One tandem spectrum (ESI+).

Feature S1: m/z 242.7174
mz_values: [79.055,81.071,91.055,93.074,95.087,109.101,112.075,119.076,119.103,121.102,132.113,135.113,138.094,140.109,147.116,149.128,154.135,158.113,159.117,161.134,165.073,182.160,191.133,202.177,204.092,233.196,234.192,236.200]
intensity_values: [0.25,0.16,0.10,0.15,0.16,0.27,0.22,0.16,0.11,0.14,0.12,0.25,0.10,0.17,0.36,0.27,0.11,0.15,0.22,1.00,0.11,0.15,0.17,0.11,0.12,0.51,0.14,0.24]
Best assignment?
No annotation. RT = 210 s

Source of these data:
Source: Mus musculus
MS platform: maXis
Treatment: Streptococcus with saline
Material: cecum
Dataset: CalTech murine model autism study
